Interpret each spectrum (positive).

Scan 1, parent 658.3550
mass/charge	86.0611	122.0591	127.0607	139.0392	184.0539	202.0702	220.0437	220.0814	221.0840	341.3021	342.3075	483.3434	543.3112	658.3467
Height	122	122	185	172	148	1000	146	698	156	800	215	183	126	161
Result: Fragments with one fitting formula: 139.0392 C7H7O3+. Retention 4.1 min.

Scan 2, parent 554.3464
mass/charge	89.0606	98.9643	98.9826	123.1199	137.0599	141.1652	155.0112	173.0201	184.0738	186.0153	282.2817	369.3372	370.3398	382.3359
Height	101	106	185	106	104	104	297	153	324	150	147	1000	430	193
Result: Fragments: 369.3372 C23H45O3+, 184.0738 C5H15NO4P+. Tentatively the lipid LPS 20:0 (C26H52NO9P, [M+H]+). Confidence 0.57. Retention 4.8 min.

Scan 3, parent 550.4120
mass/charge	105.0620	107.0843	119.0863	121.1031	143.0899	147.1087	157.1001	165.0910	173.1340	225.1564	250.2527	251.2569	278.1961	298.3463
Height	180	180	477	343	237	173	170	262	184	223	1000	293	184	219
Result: Fragments with one fitting formula: 157.1001 C12H13+. Retention 7.8 min.

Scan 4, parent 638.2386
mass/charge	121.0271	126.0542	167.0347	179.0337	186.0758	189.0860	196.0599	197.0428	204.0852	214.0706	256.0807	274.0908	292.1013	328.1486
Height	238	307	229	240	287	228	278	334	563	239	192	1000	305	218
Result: Fragments: 274.0908 C11H16NO7+, 204.0852 C8H14NO5+, 126.0542 C6H8NO2+. Tentative composition C25H40N3O16+. Confidence 0.51. Retention 0.8 min.

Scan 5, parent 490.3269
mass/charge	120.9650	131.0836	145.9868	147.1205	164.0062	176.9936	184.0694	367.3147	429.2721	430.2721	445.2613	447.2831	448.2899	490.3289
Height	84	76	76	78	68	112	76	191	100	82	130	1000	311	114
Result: Fragments: 447.2831 C21H45NaO6P+, 429.2721 C21H43NaO5P+. Tentatively the lipid LPE O-18:0 (C23H50NO6P, [M+Na]+). Confidence 0.53. Retention 4.4 min.

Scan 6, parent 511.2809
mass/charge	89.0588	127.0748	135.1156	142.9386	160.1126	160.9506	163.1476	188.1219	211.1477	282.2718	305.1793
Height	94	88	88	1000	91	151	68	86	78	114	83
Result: Fragments with one fitting formula: 163.1476 C12H19+, 89.0588 C4H9O2+. Retention 6.1 min.

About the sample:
Source: Mus musculus
Mass spectrometer: impact
Run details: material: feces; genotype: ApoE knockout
Study: ApoE-Knockout Mice Hypoxia Antibiotics
